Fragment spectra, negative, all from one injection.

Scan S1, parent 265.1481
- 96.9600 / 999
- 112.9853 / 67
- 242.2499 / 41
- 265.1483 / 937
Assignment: Likely formula C12H26O4S ([M-H]-, ion C12H25O4S-). Likely class: Organic sulfuric acids and derivatives. Eluted at 354 s. Collision energy 30.
Ranked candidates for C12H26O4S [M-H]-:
  Dodecyl sulfate, CCCCCCCCCCCCOS(=O)(=O)O (0.30)
  dodecan-5-yl hydrogen sulfate, CCCCCCCC(CCCC)OS(=O)(=O)O (0.04)
  dodecan-4-yl hydrogen sulfate, CCCCCCCCC(CCC)OS(=O)(=O)O (0.04)
  2-butyloctyl hydrogen sulfate, CCCCCCC(CCCC)COS(=O)(=O)O (0.03)
  other (0.59)
Annotated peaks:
  265.1483: C12H25O4S- (precursor)
  96.9600: HO4S-

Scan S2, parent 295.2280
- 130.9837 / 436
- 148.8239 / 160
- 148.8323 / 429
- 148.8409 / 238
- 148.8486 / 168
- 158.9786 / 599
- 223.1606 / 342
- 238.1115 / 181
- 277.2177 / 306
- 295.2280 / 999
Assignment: Likely inorganic or metal-containing ion. Eluted at 354 s. Collision energy 30.

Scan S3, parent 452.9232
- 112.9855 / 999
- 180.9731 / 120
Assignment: Likely inorganic or metal-containing ion. Eluted at 355 s. Collision energy 30.

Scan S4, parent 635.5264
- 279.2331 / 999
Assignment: Ion formula C39H71O6-; adduct and structure open. A better scan would help confirm this. Eluted at 355 s. Collision energy 30.
Annotated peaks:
  279.2331: C18H31O2-

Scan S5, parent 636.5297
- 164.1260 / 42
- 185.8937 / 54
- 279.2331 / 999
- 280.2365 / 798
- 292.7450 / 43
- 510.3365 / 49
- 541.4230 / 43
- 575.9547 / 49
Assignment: Ion formula C39H71O6-; adduct and structure open. The selected precursor is its M+1 isotope peak. Eluted at 356 s. Collision energy 30.

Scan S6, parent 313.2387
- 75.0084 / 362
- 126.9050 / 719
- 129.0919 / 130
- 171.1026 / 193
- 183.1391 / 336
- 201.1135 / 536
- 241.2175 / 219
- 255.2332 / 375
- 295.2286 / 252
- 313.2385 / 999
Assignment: Ion formula C18H33O4-; adduct and structure open. Eluted at 356 s. Collision energy 30.
Annotated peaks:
  313.2385: C18H33O4- (precursor)
  295.2286: C18H31O3- loss of H2O
  255.2332: C16H31O2- loss of C2H2O2
  241.2175: C15H29O2- loss of C3H4O2
  201.1135: C10H17O4-
  183.1391: C11H19O2-
  171.1026: C9H15O3-
  129.0919: C7H13O2-
  75.0084: C2H3O3-

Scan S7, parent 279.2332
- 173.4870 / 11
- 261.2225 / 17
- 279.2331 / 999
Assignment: Likely formula C18H32O2 ([M-H]-, ion C18H31O2-). A better scan would help confirm this. Eluted at 357 s. Collision energy 30.
Annotated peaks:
  279.2331: C18H31O2- (precursor)
  261.2225: C18H29O- loss of H2O

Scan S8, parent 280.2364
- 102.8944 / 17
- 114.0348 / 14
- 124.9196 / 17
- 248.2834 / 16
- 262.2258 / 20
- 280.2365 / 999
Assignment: Ion formula probably C18H31O2-. The selected precursor is its M+1 isotope peak. Eluted at 357 s. Collision energy 30.

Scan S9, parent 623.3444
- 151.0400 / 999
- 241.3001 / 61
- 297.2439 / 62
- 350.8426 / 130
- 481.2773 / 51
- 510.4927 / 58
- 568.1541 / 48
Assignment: Ion formula probably C33H51O11-. A better scan would help confirm this. Eluted at 357 s. Collision energy 30.
Annotated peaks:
  297.2439: C18H33O3-
  151.0400: C8H7O3-

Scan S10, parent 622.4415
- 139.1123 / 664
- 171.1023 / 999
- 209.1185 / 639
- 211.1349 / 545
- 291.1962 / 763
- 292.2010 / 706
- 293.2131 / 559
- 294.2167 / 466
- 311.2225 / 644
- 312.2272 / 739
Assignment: Ion formula C36H61O8-; adduct and structure open. The selected precursor is its M+1 isotope peak. Eluted at 358 s. Collision energy 30.

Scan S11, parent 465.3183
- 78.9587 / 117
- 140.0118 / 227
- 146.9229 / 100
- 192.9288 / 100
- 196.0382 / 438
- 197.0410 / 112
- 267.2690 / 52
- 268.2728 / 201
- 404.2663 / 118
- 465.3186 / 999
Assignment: Ion formula C23H47NO6P-; adduct and structure open. Likely class: Glycerophospholipids. The selected precursor is its M+1 isotope peak. Eluted at 359 s. Collision energy 30.

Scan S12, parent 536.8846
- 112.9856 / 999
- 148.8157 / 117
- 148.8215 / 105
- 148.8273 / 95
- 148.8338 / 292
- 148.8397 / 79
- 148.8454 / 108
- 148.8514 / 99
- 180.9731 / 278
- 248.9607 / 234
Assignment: Likely inorganic or metal-containing ion. Eluted at 360 s. Collision energy 30.

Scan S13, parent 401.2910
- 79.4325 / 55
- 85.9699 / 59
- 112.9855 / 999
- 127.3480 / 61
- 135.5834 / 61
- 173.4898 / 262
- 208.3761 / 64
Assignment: Ion formula probably C22H41O6-. A better scan would help confirm this. Some main peaks are unassigned, so the spectrum may be mixed. Eluted at 361 s. Collision energy 30.

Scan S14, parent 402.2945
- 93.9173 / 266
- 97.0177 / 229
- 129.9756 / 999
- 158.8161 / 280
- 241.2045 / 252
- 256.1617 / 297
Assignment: Ion formula probably C22H41O6-. The selected precursor is its M+1 isotope peak. Eluted at 361 s. Collision energy 30.

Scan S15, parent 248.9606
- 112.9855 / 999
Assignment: Likely inorganic or metal-containing ion. Eluted at 362 s. Collision energy 30.

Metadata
Organism: Helicoverpa armigera
MS platform: Thermo Fusion Tribrid Orbitrap
Preparation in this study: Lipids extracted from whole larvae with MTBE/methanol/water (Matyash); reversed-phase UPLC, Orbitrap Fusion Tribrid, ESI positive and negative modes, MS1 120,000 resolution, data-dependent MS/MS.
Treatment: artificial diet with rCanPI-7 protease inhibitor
Method: negative mode
Medium: artificial diet
Time: mid response (12-24 h)
Material: whole larvae
Project: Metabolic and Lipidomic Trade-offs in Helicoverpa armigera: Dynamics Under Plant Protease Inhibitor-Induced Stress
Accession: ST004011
